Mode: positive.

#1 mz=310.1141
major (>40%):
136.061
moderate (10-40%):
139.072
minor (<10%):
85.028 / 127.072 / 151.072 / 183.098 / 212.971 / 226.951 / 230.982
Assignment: Best ion formula, uncertain: C12H16N5O5+. This ion alone may not settle the call. RT 27 s.
Assigned peaks: m/z 85.028 C4H5O2+; m/z 136.061 C5H6N5+ (loss of C7H10O5)

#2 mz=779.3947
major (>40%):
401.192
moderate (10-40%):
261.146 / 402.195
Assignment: Best ion formula, uncertain: C42H60NaO12+. This ion alone may not settle the call. RT 260 s.
Assigned peaks: m/z 261.146 C14H22NaO3+; m/z 401.192 C21H30NaO6+

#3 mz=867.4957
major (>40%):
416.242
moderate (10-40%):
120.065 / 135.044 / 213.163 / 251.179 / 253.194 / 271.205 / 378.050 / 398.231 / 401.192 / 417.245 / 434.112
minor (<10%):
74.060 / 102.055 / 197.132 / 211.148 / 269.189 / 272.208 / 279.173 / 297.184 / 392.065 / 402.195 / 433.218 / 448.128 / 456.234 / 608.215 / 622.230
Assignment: Low-mass fragments fit 120.065 C4H10NO3+, 102.055 C4H8NO2+, 74.060 C3H8NO+. RT 326 s.

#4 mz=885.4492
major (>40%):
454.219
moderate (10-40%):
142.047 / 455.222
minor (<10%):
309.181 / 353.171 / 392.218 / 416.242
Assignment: Best ion formula, uncertain: C48H66N2NaO12+. This ion alone may not settle the call. RT 332 s.
Assigned peaks: m/z 142.047 C4H9NNaO3+; m/z 309.181 C19H26NaO2+; m/z 392.218 C23H31NNaO3+; m/z 416.242 C24H34NO5+; m/z 454.219 C24H33NNaO6+

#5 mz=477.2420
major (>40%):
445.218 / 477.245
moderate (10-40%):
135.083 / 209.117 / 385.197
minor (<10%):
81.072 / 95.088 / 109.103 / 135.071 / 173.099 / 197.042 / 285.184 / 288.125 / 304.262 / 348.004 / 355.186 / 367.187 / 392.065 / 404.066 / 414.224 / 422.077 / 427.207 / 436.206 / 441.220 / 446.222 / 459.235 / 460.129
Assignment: Candidate ion formulas, none certain: C21H37N2O10+ (45% of fragment height). RT 338 s.

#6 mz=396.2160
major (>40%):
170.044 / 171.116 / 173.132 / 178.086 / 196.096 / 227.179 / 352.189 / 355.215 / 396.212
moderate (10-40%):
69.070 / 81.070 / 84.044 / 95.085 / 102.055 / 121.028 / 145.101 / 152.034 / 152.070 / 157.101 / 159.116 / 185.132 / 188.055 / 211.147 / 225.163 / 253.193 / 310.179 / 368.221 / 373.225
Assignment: Candidate ion formulas, none certain: C24H30NO4+ (88% of fragment height). Under C24H30NO4+: fragment formulas: 368.221 C23H30NO3+, 352.189 C22H26NO3+, 310.179 C20H24NO2+, 227.179 C17H23+, 225.163 C17H21+, 211.147 C16H19+, 196.096 C10H14NO3+, 185.132 C14H17+, 178.086 C10H12NO2+, 173.132 C13H17+, 171.116 C13H15+, 170.044 C7H8NO4+, 159.116 C12H15+, 157.101 C12H13+, 152.070 C8H10NO2+, 152.034 C7H6NO3+, 145.101 C11H13+, 121.028 C7H5O2+, 102.055 C4H8NO2+, 95.085 C7H11+, 84.044 C4H6NO+, 81.070 C6H9+, 69.070 C5H9+. Mass differences fit CO to 368.221. RT 374 s.

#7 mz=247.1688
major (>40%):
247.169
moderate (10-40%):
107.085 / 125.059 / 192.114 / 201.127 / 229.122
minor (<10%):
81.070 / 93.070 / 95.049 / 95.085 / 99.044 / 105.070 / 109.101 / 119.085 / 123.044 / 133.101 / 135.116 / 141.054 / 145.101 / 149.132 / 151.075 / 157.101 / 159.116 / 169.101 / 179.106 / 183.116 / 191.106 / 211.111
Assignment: C16H23O2+; most likely C16H22O2 as [M+H]+. No structure assigned. RT 380 s.
Assigned peaks: m/z 81.070 C6H9+ (loss of C10H14O2); m/z 93.070 C7H9+ (loss of C9H14O2); m/z 95.049 C6H7O+ (loss of C10H16O); m/z 95.085 C7H11+ (loss of C9H12O2); m/z 99.044 C5H7O2+ (loss of C11H16); m/z 105.070 C8H9+ (loss of C8H14O2); m/z 107.085 C8H11+ (loss of C8H12O2); m/z 109.101 C8H13+ (loss of C8H10O2); m/z 119.085 C9H11+ (loss of C7H12O2); m/z 123.044 C7H7O2+ (loss of C9H16); m/z 125.059 C7H9O2+ (loss of C9H14); m/z 133.101 C10H13+ (loss of C6H10O2); m/z 135.116 C10H15+ (loss of C6H8O2); m/z 145.101 C11H13+ (loss of C5H10O2); m/z 149.132 C11H17+ (loss of C5H6O2); m/z 151.075 C9H11O2+ (loss of C7H12); m/z 157.101 C12H13+ (loss of C4H10O2); m/z 159.116 C12H15+ (loss of C4H8O2); m/z 169.101 C13H13+ (loss of C3H10O2); m/z 179.106 C11H15O2+ (loss of C5H8); m/z 183.116 C14H15+ (loss of C2H8O2); m/z 191.106 C12H15O2+ (loss of C4H8); m/z 192.114 C12H16O2+•; m/z 201.127 C14H17O+ (loss of C2H6O); m/z 247.169 precursor

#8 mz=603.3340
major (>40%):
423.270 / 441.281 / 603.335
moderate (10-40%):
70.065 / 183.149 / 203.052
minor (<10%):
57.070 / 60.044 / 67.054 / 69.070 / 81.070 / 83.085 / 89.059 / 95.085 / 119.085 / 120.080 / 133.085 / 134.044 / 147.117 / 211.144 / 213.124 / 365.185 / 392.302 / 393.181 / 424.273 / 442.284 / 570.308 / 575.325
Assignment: Mass differences fit C6H10O5 to 441.281, C6H12O6 to 423.270. Low-mass fragments fit 133.085 C6H13O3+, 95.085 C7H11+, 89.059 C4H9O2+, 81.070 C6H9+, 70.065 C4H8N+, 69.070 C5H9+, 57.070 C4H9+. Commonly read as 70.065 (proline immonium), though other structures fit. RT 400 s.

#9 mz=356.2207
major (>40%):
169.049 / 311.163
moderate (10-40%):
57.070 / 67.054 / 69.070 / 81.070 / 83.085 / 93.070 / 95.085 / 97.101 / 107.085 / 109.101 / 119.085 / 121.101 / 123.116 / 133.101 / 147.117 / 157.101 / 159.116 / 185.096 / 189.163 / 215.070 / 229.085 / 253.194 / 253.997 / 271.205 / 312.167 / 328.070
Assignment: Mass differences fit C2H7N to 311.163. Low-mass fragments fit 159.116 C12H15+, 157.101 C12H13+, 147.117 C11H15+, 133.101 C10H13+, 123.116 C9H15+, 119.085 C9H11+, 109.101 C8H13+, 107.085 C8H11+, 97.101 C7H13+, 95.085 C7H11+, 93.070 C7H9+, 83.085 C6H11+, 81.070 C6H9+, 69.070 C5H9+, 67.054 C5H7+, 57.070 C4H9+. RT 405 s.

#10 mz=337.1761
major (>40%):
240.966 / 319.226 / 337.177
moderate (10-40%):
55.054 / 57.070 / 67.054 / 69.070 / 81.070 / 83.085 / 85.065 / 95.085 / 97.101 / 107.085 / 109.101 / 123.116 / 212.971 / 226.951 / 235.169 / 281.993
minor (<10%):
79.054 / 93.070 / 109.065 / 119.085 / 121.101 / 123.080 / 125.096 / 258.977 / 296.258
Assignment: C20H26NaO3+; most likely C20H26O3 as [M+Na]+. No structure assigned. RT 422 s.
Assigned peaks: m/z 55.054 C4H7+; m/z 57.070 C4H9+; m/z 67.054 C5H7+; m/z 69.070 C5H9+; m/z 79.054 C6H7+; m/z 81.070 C6H9+; m/z 83.085 C6H11+; m/z 85.065 C5H9O+; m/z 93.070 C7H9+; m/z 95.085 C7H11+; m/z 97.101 C7H13+; m/z 107.085 C8H11+; m/z 109.065 C7H9O+; m/z 109.101 C8H13+; m/z 119.085 C9H11+; m/z 123.080 C8H11O+; m/z 123.116 C9H15+; m/z 125.096 C8H13O+; m/z 235.169 C15H23O2+ (loss of C5H3NaO); m/z 337.177 precursor

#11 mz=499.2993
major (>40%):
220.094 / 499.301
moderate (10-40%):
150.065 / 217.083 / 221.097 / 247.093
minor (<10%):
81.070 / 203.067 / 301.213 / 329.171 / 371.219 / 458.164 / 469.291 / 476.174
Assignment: C28H44NaO6+; most likely C28H44O6 as [M+Na]+. No structure assigned. RT 438 s.
Assigned peaks: m/z 203.067 C10H12NaO3+; m/z 217.083 C11H14NaO3+; m/z 247.093 C12H16NaO4+; m/z 301.213 C18H30NaO2+ (loss of C10H14O4); m/z 469.291 C27H42NaO5+ (loss of CH2O); m/z 499.301 precursor

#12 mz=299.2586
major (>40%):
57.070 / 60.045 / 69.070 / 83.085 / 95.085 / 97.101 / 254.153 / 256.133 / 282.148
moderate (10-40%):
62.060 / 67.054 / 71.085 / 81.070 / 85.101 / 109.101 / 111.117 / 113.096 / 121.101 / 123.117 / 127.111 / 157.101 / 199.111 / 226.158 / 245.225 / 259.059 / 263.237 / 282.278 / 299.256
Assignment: Best ion formula, uncertain: C18H35O3+. RT 438 s.
Assigned peaks: m/z 57.070 C4H9+; m/z 67.054 C5H7+; m/z 69.070 C5H9+; m/z 71.085 C5H11+; m/z 81.070 C6H9+; m/z 83.085 C6H11+; m/z 85.101 C6H13+; m/z 95.085 C7H11+; m/z 97.101 C7H13+; m/z 109.101 C8H13+ (loss of C10H22O3); m/z 111.117 C8H15+ (loss of C10H20O3); m/z 113.096 C7H13O+ (loss of C11H22O2); m/z 123.117 C9H15+ (loss of C9H20O3); m/z 127.111 C8H15O+ (loss of C10H20O2); m/z 245.225 C18H29+ (loss of 3 H2O); m/z 263.237 C18H31O+ (loss of 2 H2O); m/z 299.256 precursor

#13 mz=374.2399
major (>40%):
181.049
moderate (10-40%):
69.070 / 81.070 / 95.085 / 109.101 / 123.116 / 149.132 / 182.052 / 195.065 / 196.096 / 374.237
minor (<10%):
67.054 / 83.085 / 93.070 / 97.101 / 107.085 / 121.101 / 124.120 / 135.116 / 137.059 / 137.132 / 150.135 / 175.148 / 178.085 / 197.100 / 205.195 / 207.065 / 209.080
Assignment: Low-mass fragments fit 149.132 C11H17+, 137.132 C10H17+, 137.059 C8H9O2+, 135.116 C10H15+, 123.116 C9H15+, 109.101 C8H13+, 107.085 C8H11+, 97.101 C7H13+, 95.085 C7H11+, 93.070 C7H9+, 83.085 C6H11+, 81.070 C6H9+, 69.070 C5H9+. RT 446 s.

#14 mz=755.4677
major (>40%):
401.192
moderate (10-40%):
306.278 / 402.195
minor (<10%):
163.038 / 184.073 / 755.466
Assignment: Candidate ion formulas, none certain: C39H67N2O12+ (100% of fragment height). RT 522 s.

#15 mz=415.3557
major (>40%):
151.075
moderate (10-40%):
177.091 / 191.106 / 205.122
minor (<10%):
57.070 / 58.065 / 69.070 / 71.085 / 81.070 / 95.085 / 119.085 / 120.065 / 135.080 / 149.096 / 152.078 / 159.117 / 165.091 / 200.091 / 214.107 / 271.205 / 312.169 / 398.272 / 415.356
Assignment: Best ion formula, uncertain: C28H47O2+. RT 586 s.
Assigned peaks: m/z 57.070 C4H9+; m/z 71.085 C5H11+; m/z 95.085 C7H11+; m/z 119.085 C9H11+; m/z 151.075 C9H11O2+; m/z 165.091 C10H13O2+; m/z 177.091 C11H13O2+; m/z 191.106 C12H15O2+; m/z 205.122 C13H17O2+; m/z 271.205 C19H27O+ (loss of C9H20O); m/z 415.356 precursor
Structure candidates for C28H46O2 [M+H]+, most likely first: dehydro-gamma-tocopherol, Cc1c(O)cc2c(c1C)OC(C)(CCCC(C)CCCC(C)CCCC(C)C)C=C2: 0.08; CC(=CCCC(C)CCCC1(C)CCc2c(C)c(O)cc(C)c2O1)CCCC(C)C: 0.06; something else: 0.86

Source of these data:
Sample origin: Alternaria
Instrument: Q Exactive
Preparation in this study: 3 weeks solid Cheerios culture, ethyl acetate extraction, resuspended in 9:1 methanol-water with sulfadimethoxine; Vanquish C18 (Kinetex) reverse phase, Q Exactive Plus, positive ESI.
Extract: ethyl acetate
Time: 3 weeks
Material: fungal culture extract
Method: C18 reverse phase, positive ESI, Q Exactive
Project: Chemical and Genetic Fungal Diversity
MassIVE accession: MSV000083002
